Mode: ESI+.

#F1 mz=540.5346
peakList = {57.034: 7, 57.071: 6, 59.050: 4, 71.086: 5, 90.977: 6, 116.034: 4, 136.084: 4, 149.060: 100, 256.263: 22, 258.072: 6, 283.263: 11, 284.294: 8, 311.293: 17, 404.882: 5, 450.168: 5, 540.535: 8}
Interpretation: Fragments: 283.263 C18H35O2+, 256.263 C16H34NO+. Best ion formula, uncertain: C34H70NO3+. RT 7.1 min.

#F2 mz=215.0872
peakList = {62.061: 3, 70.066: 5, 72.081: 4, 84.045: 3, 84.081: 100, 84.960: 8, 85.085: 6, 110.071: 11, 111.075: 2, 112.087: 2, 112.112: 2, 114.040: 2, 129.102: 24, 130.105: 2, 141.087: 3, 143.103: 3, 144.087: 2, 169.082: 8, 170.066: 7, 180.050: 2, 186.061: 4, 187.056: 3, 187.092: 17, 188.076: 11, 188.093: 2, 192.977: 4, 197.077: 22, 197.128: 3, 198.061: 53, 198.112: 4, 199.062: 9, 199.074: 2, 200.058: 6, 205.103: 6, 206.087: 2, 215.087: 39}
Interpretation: Neutral losses: NH3 to 198.061, H2O to 197.077, HCN to 188.076, CO to 187.092. By mass alone: 84.081 C5H10N+. RT 0.2 min.

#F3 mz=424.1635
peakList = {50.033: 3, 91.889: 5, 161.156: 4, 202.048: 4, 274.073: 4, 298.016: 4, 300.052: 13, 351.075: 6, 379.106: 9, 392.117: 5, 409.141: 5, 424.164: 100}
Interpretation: Neutral losses: C2H7N to 379.106. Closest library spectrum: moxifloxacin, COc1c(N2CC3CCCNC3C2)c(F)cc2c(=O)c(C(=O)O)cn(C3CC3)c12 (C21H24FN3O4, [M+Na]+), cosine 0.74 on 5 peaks; too weak to name it. RT 3.0 min.

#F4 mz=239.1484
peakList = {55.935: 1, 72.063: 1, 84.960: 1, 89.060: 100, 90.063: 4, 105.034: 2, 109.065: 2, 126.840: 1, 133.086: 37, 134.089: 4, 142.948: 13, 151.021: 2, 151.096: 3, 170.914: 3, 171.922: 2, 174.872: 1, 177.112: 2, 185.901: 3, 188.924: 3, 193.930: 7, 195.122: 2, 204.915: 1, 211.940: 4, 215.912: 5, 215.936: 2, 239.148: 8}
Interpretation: Best ion formula, uncertain: C10H23O6+. Possibly formed in the source. Estimated probability 0.90. RT 1.0 min.

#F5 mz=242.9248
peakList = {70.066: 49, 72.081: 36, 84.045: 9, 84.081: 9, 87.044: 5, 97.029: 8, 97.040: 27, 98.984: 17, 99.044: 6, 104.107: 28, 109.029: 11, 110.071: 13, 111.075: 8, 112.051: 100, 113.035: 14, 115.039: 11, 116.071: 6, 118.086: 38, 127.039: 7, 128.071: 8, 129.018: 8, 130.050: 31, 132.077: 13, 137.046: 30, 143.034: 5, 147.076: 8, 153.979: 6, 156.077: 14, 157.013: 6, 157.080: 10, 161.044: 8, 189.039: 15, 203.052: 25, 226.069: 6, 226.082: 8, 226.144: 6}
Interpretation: No confident match or formula. RT 0.3 min.

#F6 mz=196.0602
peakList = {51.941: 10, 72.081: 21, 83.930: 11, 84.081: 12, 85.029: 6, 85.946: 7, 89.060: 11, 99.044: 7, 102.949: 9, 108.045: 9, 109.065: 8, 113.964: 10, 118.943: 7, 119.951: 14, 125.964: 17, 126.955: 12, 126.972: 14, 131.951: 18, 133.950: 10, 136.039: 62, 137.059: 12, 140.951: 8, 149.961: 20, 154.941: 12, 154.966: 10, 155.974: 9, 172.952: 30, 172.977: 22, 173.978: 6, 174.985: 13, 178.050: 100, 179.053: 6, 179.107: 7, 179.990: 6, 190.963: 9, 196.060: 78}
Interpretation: Neutral losses: H2O to 178.050, C2H4O2 to 136.039. Tentatively N-Acetyl Mesalazine, CC(=O)Nc1ccc(O)c(C(=O)O)c1 (C9H9NO4, [M+H]+). RT 2.0 min.

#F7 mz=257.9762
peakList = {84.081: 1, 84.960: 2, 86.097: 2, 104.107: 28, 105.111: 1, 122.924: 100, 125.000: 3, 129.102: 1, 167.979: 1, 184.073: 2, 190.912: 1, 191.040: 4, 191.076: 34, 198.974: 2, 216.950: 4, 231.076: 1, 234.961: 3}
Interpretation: Likely inorganic or metal-containing ion. A better scan would help confirm this. Estimated probability 0.78. RT 0.2 min.

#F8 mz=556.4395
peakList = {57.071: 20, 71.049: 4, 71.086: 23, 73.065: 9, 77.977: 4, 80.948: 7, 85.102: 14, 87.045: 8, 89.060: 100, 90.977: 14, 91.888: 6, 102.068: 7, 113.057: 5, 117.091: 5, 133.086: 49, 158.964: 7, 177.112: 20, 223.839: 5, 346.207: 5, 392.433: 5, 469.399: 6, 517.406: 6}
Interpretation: [M+NH4]+ of C28H58O9; probably Octaethylene glycol monododecyl ether, CCCCCCCCCCCCOCCOCCOCCOCCOCCOCCOCCOCCO or a near isomer. Likely class: Organooxygen compounds. Estimated probability 0.72. RT 6.0 min.
Chance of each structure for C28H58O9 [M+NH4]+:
- Octaethylene glycol monododecyl ether, CCCCCCCCCCCCOCCOCCOCCOCCOCCOCCOCCOCCO (72%)
- other (28%)

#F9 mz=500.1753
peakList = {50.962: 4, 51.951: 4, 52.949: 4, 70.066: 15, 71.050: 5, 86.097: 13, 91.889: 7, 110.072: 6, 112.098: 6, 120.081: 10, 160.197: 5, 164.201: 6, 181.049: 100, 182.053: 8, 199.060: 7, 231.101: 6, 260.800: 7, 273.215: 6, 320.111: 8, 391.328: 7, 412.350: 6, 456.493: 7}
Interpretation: Best ion formula, uncertain: C22H30NO12+. A better scan would help confirm this. Estimated probability 0.84. RT 2.8 min.
Chance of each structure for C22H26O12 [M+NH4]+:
- 4-Hydroxy-2-methoxyphenol 1-O-(6-O-syringoyl)glucoside, COc1cc(O)ccc1OC1OC(COC(=O)c2cc(OC)c(O)c(OC)c2)C(O)C(O)C1O (7%)
- COc1cc(OC2OC(COC(=O)c3cc(OC)c(O)c(OC)c3)C(O)C(O)C2O)ccc1O (3%)
- other (90%)

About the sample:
Organism: Homo sapiens
Mass spectrometer: Q Exactive
Study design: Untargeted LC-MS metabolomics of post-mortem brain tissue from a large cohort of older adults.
Material: brain tissue
Project: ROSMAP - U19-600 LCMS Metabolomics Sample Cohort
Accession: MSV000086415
